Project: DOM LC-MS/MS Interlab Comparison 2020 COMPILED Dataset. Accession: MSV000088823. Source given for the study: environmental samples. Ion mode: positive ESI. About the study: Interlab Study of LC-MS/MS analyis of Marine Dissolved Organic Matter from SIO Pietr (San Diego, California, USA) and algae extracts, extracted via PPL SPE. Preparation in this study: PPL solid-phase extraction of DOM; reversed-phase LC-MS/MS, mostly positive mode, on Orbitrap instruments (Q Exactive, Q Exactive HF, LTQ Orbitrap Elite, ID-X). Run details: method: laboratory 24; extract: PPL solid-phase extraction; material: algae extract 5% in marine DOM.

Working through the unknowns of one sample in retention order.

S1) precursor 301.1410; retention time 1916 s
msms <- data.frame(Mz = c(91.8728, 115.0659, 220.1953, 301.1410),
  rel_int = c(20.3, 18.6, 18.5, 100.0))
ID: The ion is C16H22NaO4+. Another ion of the same compound would help confirm this.

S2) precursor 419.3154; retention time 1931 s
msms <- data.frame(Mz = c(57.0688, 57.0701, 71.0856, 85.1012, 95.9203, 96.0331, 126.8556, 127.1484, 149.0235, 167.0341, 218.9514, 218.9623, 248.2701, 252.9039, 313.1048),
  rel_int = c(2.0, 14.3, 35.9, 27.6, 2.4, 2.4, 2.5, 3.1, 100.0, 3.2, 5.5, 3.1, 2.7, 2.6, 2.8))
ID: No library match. Formula candidates: C26H43O4+ (score 0.81, explains 65%). Top candidate: [M+H]+ of C26H42O4. Assuming C26H43O4+: assigned ions: 149.0235 C8H5O3+, 85.1012 C6H13+, 71.0856 C5H11+, 57.0701 C4H9+.

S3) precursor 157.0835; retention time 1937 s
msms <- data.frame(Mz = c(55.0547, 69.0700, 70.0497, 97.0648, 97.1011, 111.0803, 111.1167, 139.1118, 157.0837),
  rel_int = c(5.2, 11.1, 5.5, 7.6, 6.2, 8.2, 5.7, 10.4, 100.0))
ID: Tentative composition C6H14NaO3+. A better scan would help confirm this.

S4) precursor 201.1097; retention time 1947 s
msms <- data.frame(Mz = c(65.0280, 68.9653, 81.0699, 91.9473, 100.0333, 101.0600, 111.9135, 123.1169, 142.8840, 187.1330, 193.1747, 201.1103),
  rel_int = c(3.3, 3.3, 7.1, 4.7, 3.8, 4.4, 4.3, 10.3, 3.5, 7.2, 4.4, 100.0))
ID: Tentative composition C8H18NaO4+. A better scan would help confirm this.

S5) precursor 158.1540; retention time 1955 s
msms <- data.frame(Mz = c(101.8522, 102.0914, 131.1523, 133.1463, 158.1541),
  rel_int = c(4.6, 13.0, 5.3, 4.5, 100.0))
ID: Likely formula C9H19NO ([M+H]+, ion C9H20NO+).

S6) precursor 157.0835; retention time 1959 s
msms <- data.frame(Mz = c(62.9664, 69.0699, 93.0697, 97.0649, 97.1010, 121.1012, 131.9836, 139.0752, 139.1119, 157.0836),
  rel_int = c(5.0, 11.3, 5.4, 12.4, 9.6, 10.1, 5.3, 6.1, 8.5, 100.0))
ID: Tentative composition C6H14NaO3+. The call may need more than this one scan.

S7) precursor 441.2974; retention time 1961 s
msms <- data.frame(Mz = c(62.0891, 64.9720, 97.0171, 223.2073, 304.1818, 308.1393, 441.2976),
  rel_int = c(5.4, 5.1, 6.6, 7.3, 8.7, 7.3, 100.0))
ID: The ion is C26H42NaO4+. Another ion of the same compound would help confirm this.

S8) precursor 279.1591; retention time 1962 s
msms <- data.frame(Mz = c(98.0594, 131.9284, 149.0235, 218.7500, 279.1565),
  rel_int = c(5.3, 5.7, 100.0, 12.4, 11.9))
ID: Likely formula C16H22O4 ([M+H]+, ion C16H23O4+). Class: Benzene and substituted derivatives. Estimated probability 0.83.
Assigned peaks: m/z 279.1565 C16H23O4+ precursor; m/z 149.0235 C8H5O3+
Possible structures for C16H22O4 [M+H]+ (probability): Dibutyl phthalate, CCCCOC(=O)c1ccccc1C(=O)OCCCC: 0.26; Octyl hydrogen phthalate, CCCCCCCCOC(=O)c1ccccc1C(=O)O: 0.05; Diisobutyl phthalate, CC(C)COC(=O)c1ccccc1C(=O)OCC(C)C: 0.05; not listed: 0.64

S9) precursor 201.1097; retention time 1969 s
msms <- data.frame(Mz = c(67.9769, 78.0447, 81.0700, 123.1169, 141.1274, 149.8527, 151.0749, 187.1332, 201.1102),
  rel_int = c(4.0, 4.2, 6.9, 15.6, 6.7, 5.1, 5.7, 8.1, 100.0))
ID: Tentative composition C8H18NaO4+. The call may need more than this one scan.

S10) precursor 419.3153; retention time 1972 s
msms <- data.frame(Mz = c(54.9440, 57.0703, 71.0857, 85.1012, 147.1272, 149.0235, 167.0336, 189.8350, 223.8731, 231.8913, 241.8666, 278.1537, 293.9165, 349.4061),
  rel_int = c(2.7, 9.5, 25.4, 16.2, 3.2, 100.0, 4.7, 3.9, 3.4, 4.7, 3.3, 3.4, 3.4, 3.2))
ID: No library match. Formula candidates: C26H43O4+ (score 0.85, explains 59%). Top candidate: [M+H]+ of C26H42O4. Assuming C26H43O4+: main product ions: 167.0336 C8H7O4+, 149.0235 C8H5O3+, 85.1012 C6H13+, 71.0857 C5H11+, 57.0703 C4H9+.

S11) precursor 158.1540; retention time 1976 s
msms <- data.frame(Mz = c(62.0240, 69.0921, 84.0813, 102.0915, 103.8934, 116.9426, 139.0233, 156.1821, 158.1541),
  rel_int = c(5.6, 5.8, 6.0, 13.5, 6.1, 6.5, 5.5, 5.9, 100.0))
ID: Likely formula C9H19NO ([M+H]+, ion C9H20NO+).

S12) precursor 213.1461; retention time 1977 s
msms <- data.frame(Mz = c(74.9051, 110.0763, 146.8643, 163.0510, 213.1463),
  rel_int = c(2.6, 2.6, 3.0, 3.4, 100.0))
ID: The ion is C10H22NaO3+. Another ion of the same compound would help confirm this.

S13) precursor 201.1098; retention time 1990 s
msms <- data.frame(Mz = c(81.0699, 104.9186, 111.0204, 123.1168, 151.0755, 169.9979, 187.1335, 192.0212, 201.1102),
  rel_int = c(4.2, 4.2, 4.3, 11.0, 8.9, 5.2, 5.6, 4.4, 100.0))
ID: Tentative composition C8H18NaO4+. The call may need more than this one scan.

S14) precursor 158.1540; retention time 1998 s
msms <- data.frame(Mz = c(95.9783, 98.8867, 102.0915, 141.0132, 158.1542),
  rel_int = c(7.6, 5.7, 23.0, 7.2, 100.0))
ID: Likely formula C9H19NO ([M+H]+, ion C9H20NO+). Estimated probability 0.90.
Assigned peaks: m/z 158.1542 C9H20NO+ precursor; m/z 102.0915 C5H12NO+

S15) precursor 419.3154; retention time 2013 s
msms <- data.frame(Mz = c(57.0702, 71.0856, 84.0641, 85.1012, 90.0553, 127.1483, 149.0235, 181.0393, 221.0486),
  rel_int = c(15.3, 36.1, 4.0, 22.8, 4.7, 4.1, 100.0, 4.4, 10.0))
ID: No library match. Formula candidates: C26H43O4+ (score 0.85, explains 74%). Assuming C26H43O4+: fragments: 149.0235 C8H5O3+, 127.1483 C9H19+, 85.1012 C6H13+, 71.0856 C5H11+, 57.0702 C4H9+.
